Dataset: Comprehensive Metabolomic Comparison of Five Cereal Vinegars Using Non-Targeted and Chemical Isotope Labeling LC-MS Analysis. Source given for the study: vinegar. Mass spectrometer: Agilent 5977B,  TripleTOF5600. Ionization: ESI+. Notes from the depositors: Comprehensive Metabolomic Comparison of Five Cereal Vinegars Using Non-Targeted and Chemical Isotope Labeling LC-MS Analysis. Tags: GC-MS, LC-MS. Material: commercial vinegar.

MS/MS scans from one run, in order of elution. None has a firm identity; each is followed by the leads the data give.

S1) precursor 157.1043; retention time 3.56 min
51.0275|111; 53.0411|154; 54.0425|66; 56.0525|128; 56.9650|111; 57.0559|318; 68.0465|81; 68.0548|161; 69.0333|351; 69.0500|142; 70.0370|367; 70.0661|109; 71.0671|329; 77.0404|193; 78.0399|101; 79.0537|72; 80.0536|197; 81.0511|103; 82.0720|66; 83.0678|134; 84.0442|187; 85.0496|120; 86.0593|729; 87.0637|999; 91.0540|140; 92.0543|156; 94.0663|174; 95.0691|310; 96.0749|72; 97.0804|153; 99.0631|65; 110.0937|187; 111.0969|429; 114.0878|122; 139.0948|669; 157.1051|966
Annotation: Best ion formula, uncertain: C8H14NO2+. What was isolated is the M+1 isotope of that ion.

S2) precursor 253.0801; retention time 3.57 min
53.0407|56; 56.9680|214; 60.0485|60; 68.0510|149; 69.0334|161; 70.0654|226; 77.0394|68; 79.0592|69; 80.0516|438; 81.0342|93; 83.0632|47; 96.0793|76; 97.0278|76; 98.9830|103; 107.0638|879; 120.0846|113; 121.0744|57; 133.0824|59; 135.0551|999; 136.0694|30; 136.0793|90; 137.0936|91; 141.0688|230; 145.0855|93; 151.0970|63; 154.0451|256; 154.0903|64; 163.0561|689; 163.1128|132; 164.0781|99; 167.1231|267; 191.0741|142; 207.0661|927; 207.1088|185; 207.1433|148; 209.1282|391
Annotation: Fragments with one fitting formula: 81.0342 C5H5O+, 70.0654 C4H8N+.

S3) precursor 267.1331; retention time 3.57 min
68.0520|54; 69.0729|158; 74.0249|43 C2H4NO2+; 76.0402|49 C2H6NO2+; 96.0453|999 C5H6NO+; 120.0825|66; 221.1292|75 C12H17N2O2+ (CH2O2 lost); 267.1326|688 C13H19N2O4+ (precursor)
Annotation: Ion C13H19N2O4+, likely [M+H]+ of C13H18N2O4; structure open. Class: Carboxylic acids and derivatives.

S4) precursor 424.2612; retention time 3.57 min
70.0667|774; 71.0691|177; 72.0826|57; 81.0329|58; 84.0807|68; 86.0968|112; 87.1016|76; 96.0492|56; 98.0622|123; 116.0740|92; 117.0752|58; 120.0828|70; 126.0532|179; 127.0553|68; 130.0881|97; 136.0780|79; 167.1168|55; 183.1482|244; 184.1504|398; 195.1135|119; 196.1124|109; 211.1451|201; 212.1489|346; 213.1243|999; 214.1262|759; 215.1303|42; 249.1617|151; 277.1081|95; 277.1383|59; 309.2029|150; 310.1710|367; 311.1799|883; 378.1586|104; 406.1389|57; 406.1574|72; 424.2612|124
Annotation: Best ion formula, uncertain: C21H35N4O5+. What was isolated is the M+1 isotope of that ion.

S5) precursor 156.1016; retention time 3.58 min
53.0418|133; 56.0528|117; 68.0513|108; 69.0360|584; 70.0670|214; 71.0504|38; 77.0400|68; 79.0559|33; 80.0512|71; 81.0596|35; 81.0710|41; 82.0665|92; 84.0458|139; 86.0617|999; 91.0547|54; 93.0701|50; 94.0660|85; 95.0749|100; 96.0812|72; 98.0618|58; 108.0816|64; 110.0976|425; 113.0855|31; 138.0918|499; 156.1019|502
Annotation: Best ion formula, uncertain: C8H14NO2+. Another ion of the same compound would help confirm this. Much of the strong signal is not assigned to this ion.

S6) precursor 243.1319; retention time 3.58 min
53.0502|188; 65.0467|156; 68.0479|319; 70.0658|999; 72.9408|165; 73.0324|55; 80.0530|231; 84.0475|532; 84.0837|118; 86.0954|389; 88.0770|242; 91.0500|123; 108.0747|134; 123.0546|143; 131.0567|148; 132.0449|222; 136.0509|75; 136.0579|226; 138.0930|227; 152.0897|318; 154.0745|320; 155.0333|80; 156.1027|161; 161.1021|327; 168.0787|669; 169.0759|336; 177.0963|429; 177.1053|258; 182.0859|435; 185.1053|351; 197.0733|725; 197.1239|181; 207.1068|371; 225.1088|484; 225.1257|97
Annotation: Fragments with one fitting formula: 88.0770 C4H10NO+, 70.0658 C4H8N+.

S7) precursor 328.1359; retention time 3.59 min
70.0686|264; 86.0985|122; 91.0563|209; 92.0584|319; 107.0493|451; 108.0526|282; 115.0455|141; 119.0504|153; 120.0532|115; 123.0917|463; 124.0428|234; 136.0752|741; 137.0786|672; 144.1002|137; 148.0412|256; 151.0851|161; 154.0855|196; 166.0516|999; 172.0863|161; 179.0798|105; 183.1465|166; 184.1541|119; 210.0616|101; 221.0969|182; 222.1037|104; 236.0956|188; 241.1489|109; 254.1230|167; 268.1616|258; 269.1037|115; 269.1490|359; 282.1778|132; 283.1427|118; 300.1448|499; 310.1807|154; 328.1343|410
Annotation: Best ion formula, uncertain: C18H19N2O4+. What was isolated is the M+1 isotope of that ion.

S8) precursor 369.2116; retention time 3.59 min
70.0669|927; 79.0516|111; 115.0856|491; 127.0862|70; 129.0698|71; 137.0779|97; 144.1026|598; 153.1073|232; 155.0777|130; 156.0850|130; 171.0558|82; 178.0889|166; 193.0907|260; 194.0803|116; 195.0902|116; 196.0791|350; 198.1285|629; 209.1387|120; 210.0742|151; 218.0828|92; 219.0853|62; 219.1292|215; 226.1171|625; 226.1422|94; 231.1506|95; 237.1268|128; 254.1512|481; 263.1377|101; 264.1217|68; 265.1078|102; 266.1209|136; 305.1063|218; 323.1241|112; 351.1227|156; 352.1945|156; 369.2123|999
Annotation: Fragments with one fitting formula: 129.0698 C10H9+.

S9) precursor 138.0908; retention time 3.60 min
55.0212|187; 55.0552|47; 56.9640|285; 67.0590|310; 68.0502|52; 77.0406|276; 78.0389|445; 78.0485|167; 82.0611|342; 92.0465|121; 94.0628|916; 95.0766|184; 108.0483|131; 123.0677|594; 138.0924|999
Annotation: Ion C8H12NO+, likely [M+H]+ of C8H11NO; structure open. Much of the strong signal is not assigned to this ion.

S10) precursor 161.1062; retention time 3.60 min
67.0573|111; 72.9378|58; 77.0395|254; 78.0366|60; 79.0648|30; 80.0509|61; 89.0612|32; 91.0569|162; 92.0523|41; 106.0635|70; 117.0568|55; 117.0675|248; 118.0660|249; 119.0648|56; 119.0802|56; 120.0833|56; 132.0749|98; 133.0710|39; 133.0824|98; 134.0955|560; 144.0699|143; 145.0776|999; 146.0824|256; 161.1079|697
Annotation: Best ion formula, uncertain: C10H13N2+. Possibly formed in the source.

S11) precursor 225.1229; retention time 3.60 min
56.0522|42; 67.0559|32; 80.0498|110 C5H6N+; 84.0814|178 C5H10N+; 91.0548|34; 106.0653|49 C7H8N+; 117.0677|40; 118.0654|85 C8H8N+; 119.0730|54; 132.0794|50; 134.0960|999 C9H12N+ (C2H5NO3 lost); 161.1065|317; 197.1260|43
Annotation: Best ion formula, uncertain: C11H17N2O3+.

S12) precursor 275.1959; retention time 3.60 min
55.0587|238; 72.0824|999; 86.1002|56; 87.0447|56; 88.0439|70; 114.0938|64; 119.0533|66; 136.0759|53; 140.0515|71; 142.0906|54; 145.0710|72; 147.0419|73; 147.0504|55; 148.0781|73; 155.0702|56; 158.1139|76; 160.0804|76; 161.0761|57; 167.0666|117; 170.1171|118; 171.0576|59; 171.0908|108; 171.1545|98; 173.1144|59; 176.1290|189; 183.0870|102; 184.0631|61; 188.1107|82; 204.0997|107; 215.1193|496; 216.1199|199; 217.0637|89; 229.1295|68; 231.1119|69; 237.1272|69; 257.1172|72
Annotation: Best ion formula, uncertain: C13H27N2O4+. Much of the strong signal is not assigned to this ion.

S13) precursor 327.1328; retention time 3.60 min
70.0666|242; 72.0821|41 C4H10N+; 77.0407|52; 86.0980|67; 91.0547|240 C7H7+; 98.9840|69; 107.0501|531 C7H7O+; 110.0572|62; 113.0334|49; 114.0424|115; 115.0618|44; 119.0493|98 C8H7O+; 136.0757|999 C8H10NO+; 138.0602|45; 146.0595|78 C9H8NO+; 147.0454|65 C9H7O2+; 148.0747|44; 152.0629|86; 168.0564|63; 176.0685|61; 183.1152|56; 183.1477|304; 190.9795|43; 193.0970|50 C10H13N2O2+; 211.1474|67 C16H19+; 215.0306|57; 221.0892|202; 225.0924|42 C15H13O2+; 228.0914|58; 254.1165|107 C16H16NO2+ (C2H3NO2 lost); 263.1824|58; 264.0929|88; 281.0838|69; 281.1135|43; 299.1454|164; 327.1373|279 C18H19N2O4+ (precursor)
Annotation: [M+H]+ of C18H18N2O4; a weak lead is O=C1NC(Cc2ccc(O)cc2)C(=O)NC1Cc1ccc(O)cc1 or something close to it. Class: Carboxylic acids and derivatives.
Structure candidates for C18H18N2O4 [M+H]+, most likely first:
- O=C1NC(Cc2ccc(O)cc2)C(=O)NC1Cc1ccc(O)cc1, p=42%
- other, p=58%

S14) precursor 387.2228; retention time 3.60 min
70.0665|251; 72.0809|142 C4H10N+; 86.0971|370 C5H12N+; 116.0705|777 C5H10NO2+; 128.1056|126; 142.1671|106; 154.0605|193 C6H8N3O2+; 160.0728|84 C5H10N3O3+; 162.1022|85 C9H12N3+; 165.1014|114; 167.1140|173 C4H15N4O3+; 169.1323|87; 173.0906|846; 173.1290|438 C8H17N2O2+; 175.1194|177 C6H15N4O2+; 187.1036|198; 187.1461|999; 196.0567|125 C4H10N3O6+; 201.1149|142 C11H13N4+; 201.1299|126; 212.1320|97; 213.1048|97; 215.1385|261 C10H19N2O3+; 217.0918|98; 228.0978|134 C9H14N3O4+; 237.1246|274 C12H17N2O3+; 242.0823|104; 257.1545|143 C15H19N3O+•; 274.1892|571; 290.1758|114 C15H22N4O2+•; 325.1809|200; 341.1077|123; 341.1820|205 C15H25N4O5+ (C2H6O lost); 369.1319|171; 369.1644|85; 387.2286|197 C17H31N4O6+ (precursor)
Annotation: Best ion formula, uncertain: C17H31N4O6+.

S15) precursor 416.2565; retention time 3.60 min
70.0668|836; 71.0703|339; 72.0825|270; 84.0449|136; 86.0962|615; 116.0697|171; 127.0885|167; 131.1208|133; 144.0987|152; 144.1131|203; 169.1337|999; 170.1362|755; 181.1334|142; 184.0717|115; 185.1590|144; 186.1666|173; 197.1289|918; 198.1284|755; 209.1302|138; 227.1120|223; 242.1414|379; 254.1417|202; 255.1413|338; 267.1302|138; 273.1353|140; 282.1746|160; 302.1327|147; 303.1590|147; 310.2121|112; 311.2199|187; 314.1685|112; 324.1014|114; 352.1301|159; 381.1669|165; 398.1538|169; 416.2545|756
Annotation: Fragments with one fitting formula: 86.0962 C5H12N+, 84.0449 C4H6NO+.

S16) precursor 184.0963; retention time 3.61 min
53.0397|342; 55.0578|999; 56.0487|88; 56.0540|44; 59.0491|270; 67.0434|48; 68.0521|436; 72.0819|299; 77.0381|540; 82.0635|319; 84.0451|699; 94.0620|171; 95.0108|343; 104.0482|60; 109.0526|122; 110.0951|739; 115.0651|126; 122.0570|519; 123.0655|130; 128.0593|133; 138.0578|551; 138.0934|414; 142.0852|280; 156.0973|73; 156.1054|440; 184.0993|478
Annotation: Ion C9H14NO3+, likely [M+H]+ of C9H13NO3; structure open.
